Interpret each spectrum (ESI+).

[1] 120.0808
{"ions": [[77.0381,210,"C6H5+"],[91.0547,342,"C7H7+"],[95.0483,286],[102.0456,81],[103.0543,999,"C8H7+"],[104.0575,67],[105.0446,701],[106.0480,65],[118.0643,102],[120.0808,168,"C8H10N+ precursor"]]}
-> Ion formula C8H10N+; adduct and structure open. This scan alone may not settle the call. It comes off at 0.5 min.

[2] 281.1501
{"ions": [[70.0639,74],[72.0805,137,"C4H10N+"],[84.0445,57,"C4H6NO+"],[84.0803,72,"C5H10N+"],[91.0527,113],[110.0693,156],[112.0868,43],[116.0712,99,"C5H10NO2+"],[119.0488,217,"C8H7O+"],[120.0799,72,"C8H10N+"],[123.0458,88],[129.1008,69],[136.0751,999,"C8H10NO+"],[137.0796,91],[147.0450,57,"C9H7O2+"],[165.0557,135,"C9H9O3+"],[175.1157,79],[182.0816,125,"C9H12NO3+"],[195.1176,46]]}
-> Ion C14H21N2O4+, likely [M+H]+ of C14H20N2O4; structure open. Class: Carboxylic acids and derivatives. This scan alone may not settle the call. It comes off at 0.6 min.
Ranked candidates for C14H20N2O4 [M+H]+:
  0.30 Val-Tyr, CC(C)C(N)C(=O)NC(Cc1ccc(O)cc1)C(=O)O
  0.04 CCCC(N)C(=O)NC(Cc1ccc(O)cc1)C(=O)O
  0.66 something else

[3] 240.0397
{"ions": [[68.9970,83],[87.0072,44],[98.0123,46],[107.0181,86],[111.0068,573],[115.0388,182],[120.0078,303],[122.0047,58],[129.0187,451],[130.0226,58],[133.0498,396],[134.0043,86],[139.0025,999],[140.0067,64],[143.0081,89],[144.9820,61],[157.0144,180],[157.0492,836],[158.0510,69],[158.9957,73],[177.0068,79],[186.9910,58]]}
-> By mass alone: 133.0498 C5H9O4+, 129.0187 C5H5O4+. No confident formula. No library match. It comes off at 0.9 min.

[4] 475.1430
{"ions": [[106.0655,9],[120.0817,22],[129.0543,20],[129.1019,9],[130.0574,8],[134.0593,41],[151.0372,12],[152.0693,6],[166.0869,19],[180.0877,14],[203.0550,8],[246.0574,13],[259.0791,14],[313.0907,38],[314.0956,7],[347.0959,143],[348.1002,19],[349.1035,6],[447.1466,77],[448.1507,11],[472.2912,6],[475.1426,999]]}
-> Neutral losses: CO to 447.1466, C6H10O5 to 313.0907. By mass alone: 166.0869 C9H12NO2+, 106.0655 C7H8N+. No confident formula. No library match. It comes off at 0.6 min.

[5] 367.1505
{"ions": [[99.0440,113,"C5H7O2+"],[127.0392,146,"C6H7O3+"],[130.0648,146,"C9H8N+"],[132.0807,121,"C9H10N+"],[141.0158,76],[144.0807,284,"C10H10N+"],[146.0591,452],[156.0811,180,"C11H10N+"],[159.0677,88],[159.0906,125],[168.0794,77],[170.0600,91,"C11H8NO+"],[183.0924,76,"C12H11N2+"],[184.0802,83],[187.0606,166,"C8H11O5+"],[188.0710,999,"C11H10NO2+"],[189.0740,158],[205.0985,124],[229.0977,214,"C13H13N2O2+"],[230.0838,114,"C16H10N2+•"],[258.1099,88],[332.1149,127]]}
-> [M+H]+ of C17H22N2O7; best candidate, uncertain: 1-beta-D-Glucopyranosyl-L-tryptophan, NC(Cc1cn(C2OC(CO)C(O)C(O)C2O)c2ccccc12)C(=O)O. Class: Nucleoside and nucleotide analogues. It comes off at 1.0 min.
Ranked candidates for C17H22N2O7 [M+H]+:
  0.68 1-beta-D-Glucopyranosyl-L-tryptophan, NC(Cc1cn(C2OC(CO)C(O)C(O)C2O)c2ccccc12)C(=O)O
  0.09 Tryptophan 2-C-mannoside, NC(Cc1c(C2OC(CO)C(O)C(O)C2O)[nH]c2ccccc12)C(=O)O
  0.23 something else

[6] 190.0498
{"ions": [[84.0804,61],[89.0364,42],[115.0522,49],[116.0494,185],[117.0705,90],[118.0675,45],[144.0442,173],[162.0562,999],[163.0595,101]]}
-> Ion formula C10H8NO3+; adduct and structure open. May be an in-source fragment. It comes off at 1.4 min.

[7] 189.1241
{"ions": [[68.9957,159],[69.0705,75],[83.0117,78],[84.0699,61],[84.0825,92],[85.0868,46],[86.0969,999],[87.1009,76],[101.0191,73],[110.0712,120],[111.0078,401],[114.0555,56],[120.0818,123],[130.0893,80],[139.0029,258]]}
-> Ion C8H17N2O3+, likely [M+H]+ of C8H16N2O3; structure open. It comes off at 0.4 min.

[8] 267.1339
{"ions": [[74.0603,91,"C3H8NO+"],[95.0616,49],[103.0536,81,"C8H7+"],[110.0702,50],[112.0858,50],[120.0809,999,"C8H10N+"],[121.0833,90],[129.0968,51],[130.0656,59,"C9H8N+"],[137.0593,549,"C8H9O2+"],[138.0613,78],[146.0613,121],[149.0582,80],[166.0871,215,"C9H12NO2+"],[177.0532,52],[179.0179,54],[179.0693,102],[188.0701,77,"C11H10NO2+"],[237.0328,56],[250.1450,75]]}
-> Ion C13H19N2O4+, likely [M+H]+ of C13H18N2O4; structure open. Class: Carboxylic acids and derivatives. This scan alone may not settle the call. It comes off at 1.0 min.
Ranked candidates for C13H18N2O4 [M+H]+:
  0.16 H-Thr-Phe-OH, CC(O)C(N)C(=O)NC(Cc1ccccc1)C(=O)O
  0.84 something else

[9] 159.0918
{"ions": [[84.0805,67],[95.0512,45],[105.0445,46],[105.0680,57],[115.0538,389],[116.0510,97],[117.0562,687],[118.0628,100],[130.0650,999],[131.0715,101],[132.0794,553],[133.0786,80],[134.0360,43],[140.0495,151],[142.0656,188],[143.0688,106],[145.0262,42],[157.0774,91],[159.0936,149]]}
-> Tentative composition C10H11N2+. This spectrum alone may not be enough to confirm it. It comes off at 1.0 min.

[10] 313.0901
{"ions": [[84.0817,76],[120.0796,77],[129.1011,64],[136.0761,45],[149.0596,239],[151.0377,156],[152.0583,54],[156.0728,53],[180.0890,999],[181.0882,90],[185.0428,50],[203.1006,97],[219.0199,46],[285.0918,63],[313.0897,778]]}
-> Ion formula C12H18NaO8+; adduct and structure open. This scan alone may not settle the call. It comes off at 0.7 min.

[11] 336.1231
{"ions": [[58.9968,77],[76.0218,496,"C2H6NS+"],[84.0443,576,"C4H6NO+"],[86.9896,53,"C3H3OS+"],[88.0216,69,"C3H6NS+"],[104.0705,999,"C4H10NO2+"],[116.0164,963,"C4H6NOS+"],[130.0494,599,"C5H8NO3+"],[141.0486,79,"C6H9N2S+"],[142.0320,747,"C6H8NOS+"],[144.0113,946,"C5H6NO2S+"],[145.0150,51],[146.0062,57],[161.0381,83,"C5H9N2O2S+"],[170.0277,175,"C7H8NO2S+"],[187.0538,249,"C7H11N2O2S+"],[190.0538,455,"C7H12NO3S+"],[199.0530,78,"C8H11N2O2S+"],[207.0807,291,"C7H15N2O3S+"],[215.0490,133,"C8H11N2O3S+"],[233.0597,377,"C8H13N2O4S+"],[273.0908,97,"C11H17N2O4S+"]]}
-> [M+H]+ of C12H21N3O6S; probably Glutathione ethyl ester, CCOC(=O)CNC(=O)C(CS)NC(=O)CCC(N)C(=O)O or a near isomer. Class: Carboxylic acids and derivatives. It comes off at 0.7 min.
Ranked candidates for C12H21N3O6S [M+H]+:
  0.78 Glutathione ethyl ester, CCOC(=O)CNC(=O)C(CS)NC(=O)CCC(N)C(=O)O
  0.22 something else

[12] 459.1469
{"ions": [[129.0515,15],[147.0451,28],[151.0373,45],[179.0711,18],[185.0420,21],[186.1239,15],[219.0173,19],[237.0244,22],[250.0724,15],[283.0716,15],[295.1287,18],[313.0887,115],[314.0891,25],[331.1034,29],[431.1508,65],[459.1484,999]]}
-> Neutral losses: CO to 431.1508, C6H10O4 to 313.0887. No confident formula. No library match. It comes off at 1.2 min.

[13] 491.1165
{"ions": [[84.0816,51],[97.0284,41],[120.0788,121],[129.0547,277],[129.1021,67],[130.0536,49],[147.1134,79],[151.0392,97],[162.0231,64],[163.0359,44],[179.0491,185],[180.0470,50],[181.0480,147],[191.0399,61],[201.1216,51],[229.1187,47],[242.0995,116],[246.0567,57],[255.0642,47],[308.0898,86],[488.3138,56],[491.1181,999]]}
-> By mass alone: 129.0547 C6H9O3+, 97.0284 C5H5O2+. No confident formula. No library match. It comes off at 0.6 min.

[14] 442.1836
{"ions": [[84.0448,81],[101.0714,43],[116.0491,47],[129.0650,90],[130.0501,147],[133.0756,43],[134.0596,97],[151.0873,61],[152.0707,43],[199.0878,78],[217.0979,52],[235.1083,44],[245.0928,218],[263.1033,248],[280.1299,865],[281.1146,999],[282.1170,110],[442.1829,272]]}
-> Neutral losses: C6H10O5 to 280.1299. By mass alone: 151.0873 C8H11N2O+, 130.0501 C5H8NO3+, 84.0448 C4H6NO+. No confident formula. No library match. It comes off at 0.4 min.

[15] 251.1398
{"ions": [[117.0332,84,"C8H5O+"],[135.0439,315,"C8H7O2+ from *C=Cc1ccc(O)c(O)c1"],[145.0280,211],[163.0392,999,"C9H7O3+ caffeoyl acylium"],[164.0428,70]]}
-> [M+H]+ of C13H18N2O3, probably Caffeoyl putrescin, NCCCCNC(=O)C=Cc1ccc(O)c(O)c1. It comes off at 0.7 min.
Ranked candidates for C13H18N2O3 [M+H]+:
  0.88 Caffeoyl putrescin, NCCCCNC(=O)C=Cc1ccc(O)c(O)c1
  0.12 something else

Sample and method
Source given for the study: food metagenome
Mass spectrometer: maXis
Run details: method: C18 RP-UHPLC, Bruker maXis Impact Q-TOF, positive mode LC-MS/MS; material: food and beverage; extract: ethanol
Study: Global Foodomics dataset 3500
